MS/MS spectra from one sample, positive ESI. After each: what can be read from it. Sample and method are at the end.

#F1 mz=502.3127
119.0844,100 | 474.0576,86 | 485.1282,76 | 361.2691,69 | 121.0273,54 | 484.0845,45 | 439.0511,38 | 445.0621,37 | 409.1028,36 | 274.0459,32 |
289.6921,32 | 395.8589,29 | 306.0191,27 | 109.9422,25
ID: Tentative composition C29H44NO6+. A better scan would help confirm this. Eluted at 2.7 min.

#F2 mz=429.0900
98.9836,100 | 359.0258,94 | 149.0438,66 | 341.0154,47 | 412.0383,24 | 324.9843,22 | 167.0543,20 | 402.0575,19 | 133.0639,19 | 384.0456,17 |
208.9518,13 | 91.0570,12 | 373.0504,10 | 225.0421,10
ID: Likely siloxane background ion. Estimated probability 0.95. Eluted at 2.8 min.

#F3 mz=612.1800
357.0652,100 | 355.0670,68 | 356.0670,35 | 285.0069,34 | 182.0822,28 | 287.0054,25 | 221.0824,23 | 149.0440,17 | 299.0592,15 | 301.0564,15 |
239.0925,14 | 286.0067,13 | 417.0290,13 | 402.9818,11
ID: Likely siloxane background ion. A better scan would help confirm this. Estimated probability 0.93. Eluted at 2.8 min.

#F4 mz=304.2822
304.2821,100 = C17H38NO3+ (precursor) | 256.2614,10 = C16H34NO+ loss of CH4O2 | 122.0803,10 = C4H12NO3+ | 286.2719,1 = C17H36NO2+ loss of H2O | 232.0372,1 | 118.0852,1 = C5H12NO2+ | 204.0423,1
ID: [M+H]+ of C17H37NO3; a weak lead is N,N-bis(2-hydroxyethyl)tridecan-1-amine oxide, CCCCCCCCCCCCC[N+]([O-])(CCO)CCO or something close to it. Estimated probability 0.52. Eluted at 2.9 min.
Ranked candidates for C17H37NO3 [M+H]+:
  N,N-bis(2-hydroxyethyl)tridecan-1-amine oxide, CCCCCCCCCCCCC[N+]([O-])(CCO)CCO, p=39%
  something else, p=61%

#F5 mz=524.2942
339.2868,100 = C21H39O3+ | 106.0489,48 = C3H8NO3+ | 184.0719,33 = C5H15NO4P+ | 108.0434,28 = C6H6NO+ | 506.1123,9 | 101.8746,7 | 299.1388,7 | 453.9953,7 | 423.7661,7 | 422.4239,7 |
156.9459,6 | 316.3445,6 | 250.9761,6 | 466.0011,6
ID: Probably LPS 18:1, C24H46NO9P, as [M+H]+. A better scan would help confirm this. Estimated probability 0.89. Eluted at 3.0 min.

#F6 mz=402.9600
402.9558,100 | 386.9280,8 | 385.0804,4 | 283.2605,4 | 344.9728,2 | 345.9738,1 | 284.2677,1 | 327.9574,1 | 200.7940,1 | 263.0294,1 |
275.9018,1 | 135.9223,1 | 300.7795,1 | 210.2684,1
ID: Likely inorganic or metal-containing ion. A better scan would help confirm this. Estimated probability 0.78. Eluted at 3.1 min.

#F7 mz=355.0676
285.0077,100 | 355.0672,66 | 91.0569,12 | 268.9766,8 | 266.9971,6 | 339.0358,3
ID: Likely siloxane background ion. Estimated probability 0.95. Eluted at 3.3 min.

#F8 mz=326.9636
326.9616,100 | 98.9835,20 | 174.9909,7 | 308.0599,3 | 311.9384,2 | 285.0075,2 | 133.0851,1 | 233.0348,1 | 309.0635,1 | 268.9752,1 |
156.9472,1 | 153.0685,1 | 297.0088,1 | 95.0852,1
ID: No confident match or formula. Eluted at 3.6 min.

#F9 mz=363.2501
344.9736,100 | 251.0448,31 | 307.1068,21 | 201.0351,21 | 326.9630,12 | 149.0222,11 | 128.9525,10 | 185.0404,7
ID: Tentative composition C22H35O4+. Some main peaks are unassigned, so the spectrum may be mixed. Eluted at 3.7 min.

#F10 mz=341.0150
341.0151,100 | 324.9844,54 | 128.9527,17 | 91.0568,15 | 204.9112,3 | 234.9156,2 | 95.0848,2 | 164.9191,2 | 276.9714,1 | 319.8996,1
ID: Likely inorganic or metal-containing ion. Estimated probability 0.80. Eluted at 3.7 min.

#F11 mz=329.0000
98.9835,100 = C2H4KO2+ | 151.0715,19 | 174.9908,17 | 176.9872,8 = C6H6KN2S+ | 268.9763,7 | 310.0369,6 | 186.9108,6 | 96.9948,6 = CH5O3S+ | 133.0852,5 = C6H13O3+ | 134.0886,4 |
311.0397,4 | 149.0612,3 | 128.9523,3 | 158.9634,3
ID: Tentative composition C10H14KN2O4S2+. Estimated probability 0.50. Eluted at 3.9 min.
Ranked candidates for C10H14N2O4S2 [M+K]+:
  sultiame, NS(=O)(=O)c1ccc(N2CCCCS2(=O)=O)cc1, p=41%
  something else, p=59%

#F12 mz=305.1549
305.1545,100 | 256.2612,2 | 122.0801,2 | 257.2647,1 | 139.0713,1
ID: Ion formula C12H26NaO7+; adduct and structure open. This ion alone may not settle the call. Eluted at 4.0 min.

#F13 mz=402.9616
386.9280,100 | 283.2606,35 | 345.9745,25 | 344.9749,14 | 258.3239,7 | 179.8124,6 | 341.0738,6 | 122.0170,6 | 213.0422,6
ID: Likely inorganic or metal-containing ion. A better scan would help confirm this. Estimated probability 0.68. Eluted at 4.1 min.

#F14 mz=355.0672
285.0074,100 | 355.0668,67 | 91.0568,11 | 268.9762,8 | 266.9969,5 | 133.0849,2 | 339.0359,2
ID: Likely siloxane background ion. Estimated probability 0.95. Eluted at 4.3 min.

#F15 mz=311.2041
133.0849,100 = C6H13O3+ | 103.0746,27 = C5H11O2+ | 147.1005,20 = C7H15O3+ | 101.0588,6 = C5H9O2+ | 177.1106,5 = C8H17O4+ | 95.0848,5 = C7H11+ | 135.1157,4 = C10H15+ | 151.0711,4 | 151.0953,3 | 282.9880,3 |
123.1163,3 | 109.1007,3 | 237.1090,2 | 281.1365,2
ID: Likely formula C14H30O7 ([M+H]+, ion C14H31O7+). Likely class: Organooxygen compounds. Estimated probability 0.87. Eluted at 4.3 min.
Ranked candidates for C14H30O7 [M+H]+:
  COCCOCCOCCOCCOCCOCCOC, p=24%
  OCCCOCCOCCOCCOCCOCCCO, p=6%
  CC(O)COC(C)COCCOCCOCCOCCO (in silico), p=3%
  CC(O)COCCOCCOCCOCCOCC(C)O (in silico), p=3%
  something else, p=64%

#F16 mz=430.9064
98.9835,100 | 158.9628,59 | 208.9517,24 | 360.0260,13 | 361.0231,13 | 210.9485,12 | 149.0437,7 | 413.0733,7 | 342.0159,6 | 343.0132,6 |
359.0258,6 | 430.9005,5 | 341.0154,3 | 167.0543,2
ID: Likely metal adduct ion. Estimated probability 0.62. Eluted at 4.5 min.

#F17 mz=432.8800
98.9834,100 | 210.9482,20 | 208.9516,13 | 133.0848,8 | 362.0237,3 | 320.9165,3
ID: Likely inorganic or metal-containing ion. Estimated probability 0.80. Eluted at 4.6 min.

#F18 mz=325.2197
133.0849,100 = C6H13O3+ | 221.1001,18 | 133.0486,15 = C5H9O4+ | 309.1523,12 | 177.1108,10 = C8H17O4+ | 221.1368,5 = C10H21O5+ | 168.0055,4 | 285.0068,4 | 308.0585,4 | 177.0747,4 |
309.1915,2
ID: Tentative composition C15H33O7+. Estimated probability 0.61. Eluted at 4.6 min.
Ranked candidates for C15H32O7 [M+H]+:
  CCCOCCOCCOCCOCCOCCOCCO, p=24%
  CC(C)OCCOCCOCCOCCOCCOCCO, p=4%
  something else, p=72%

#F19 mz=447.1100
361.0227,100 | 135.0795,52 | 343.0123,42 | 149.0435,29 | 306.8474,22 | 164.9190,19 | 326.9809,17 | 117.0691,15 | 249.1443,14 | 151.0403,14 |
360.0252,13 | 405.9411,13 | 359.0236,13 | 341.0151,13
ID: Small ions: 149.0435 C5H9O5+, 135.0795 C9H11O+, 117.0691 C9H9+. Eluted at 4.9 min.

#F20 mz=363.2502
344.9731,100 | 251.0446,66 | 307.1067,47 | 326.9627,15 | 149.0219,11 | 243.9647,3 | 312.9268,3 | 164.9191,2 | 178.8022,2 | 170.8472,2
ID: Tentative composition C22H35O4+. Some main peaks are unassigned, so the spectrum may be mixed. Eluted at 5.0 min.

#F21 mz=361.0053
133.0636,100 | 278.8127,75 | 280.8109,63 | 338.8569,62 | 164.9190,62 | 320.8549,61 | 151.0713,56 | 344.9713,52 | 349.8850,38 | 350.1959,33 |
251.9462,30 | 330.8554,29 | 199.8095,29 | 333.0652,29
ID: Likely inorganic or metal-containing ion. Estimated probability 0.65. Eluted at 5.1 min.

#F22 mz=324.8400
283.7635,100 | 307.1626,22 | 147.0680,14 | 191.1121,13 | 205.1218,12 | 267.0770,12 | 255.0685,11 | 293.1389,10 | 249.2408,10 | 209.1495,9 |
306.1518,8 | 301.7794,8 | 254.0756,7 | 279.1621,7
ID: Likely inorganic or metal-containing ion. A better scan would help confirm this. Estimated probability 0.78. Eluted at 5.2 min.

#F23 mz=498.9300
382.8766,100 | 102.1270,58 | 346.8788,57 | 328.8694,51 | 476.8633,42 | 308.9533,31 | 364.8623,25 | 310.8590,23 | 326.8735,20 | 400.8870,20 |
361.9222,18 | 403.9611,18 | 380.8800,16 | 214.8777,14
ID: Likely inorganic or metal-containing ion. Estimated probability 0.65. Eluted at 5.2 min.

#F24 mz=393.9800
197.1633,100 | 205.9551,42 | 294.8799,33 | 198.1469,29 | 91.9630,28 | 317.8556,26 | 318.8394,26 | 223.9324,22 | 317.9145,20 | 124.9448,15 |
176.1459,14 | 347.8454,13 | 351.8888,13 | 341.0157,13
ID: Likely inorganic or metal-containing ion. Estimated probability 0.65. Eluted at 5.2 min.

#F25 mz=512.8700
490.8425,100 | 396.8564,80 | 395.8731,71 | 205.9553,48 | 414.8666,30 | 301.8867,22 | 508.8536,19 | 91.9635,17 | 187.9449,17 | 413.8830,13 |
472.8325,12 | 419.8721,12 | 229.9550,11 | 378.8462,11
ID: Likely inorganic or metal-containing ion. Estimated probability 0.80. Eluted at 5.4 min.

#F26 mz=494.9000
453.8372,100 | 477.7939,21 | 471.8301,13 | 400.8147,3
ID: Likely inorganic or metal-containing ion. Estimated probability 0.80. Eluted at 5.4 min.

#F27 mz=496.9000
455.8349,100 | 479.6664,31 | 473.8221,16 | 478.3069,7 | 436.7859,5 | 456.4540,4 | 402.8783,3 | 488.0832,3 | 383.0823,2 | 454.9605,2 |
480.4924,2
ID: Likely inorganic or metal-containing ion. Estimated probability 0.80. Eluted at 5.6 min.

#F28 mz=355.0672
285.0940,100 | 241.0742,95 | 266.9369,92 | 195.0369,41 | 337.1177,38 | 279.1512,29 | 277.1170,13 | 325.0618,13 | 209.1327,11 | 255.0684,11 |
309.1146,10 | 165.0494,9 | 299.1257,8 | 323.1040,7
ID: Likely siloxane background ion. A better scan would help confirm this. Estimated probability 0.93. Eluted at 5.7 min.

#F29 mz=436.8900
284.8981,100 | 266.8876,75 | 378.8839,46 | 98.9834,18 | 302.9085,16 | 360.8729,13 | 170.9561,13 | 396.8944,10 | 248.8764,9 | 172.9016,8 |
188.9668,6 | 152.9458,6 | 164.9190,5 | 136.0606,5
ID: Likely inorganic or metal-containing ion. Estimated probability 0.80. Eluted at 5.7 min.

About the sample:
Sample origin: Homo sapiens
Acquired on: LTQ Orbitrap Velos
Preparation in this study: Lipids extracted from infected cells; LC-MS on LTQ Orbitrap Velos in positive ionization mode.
Sample: treatment: icSARS-CoV delta ORF6 mutant infection; time: 24 h post-infection; method: lipidomics, positive ionization, LTQ Orbitrap Velos; material: cells; dose: MOI 5; strain: 2B4
Dataset: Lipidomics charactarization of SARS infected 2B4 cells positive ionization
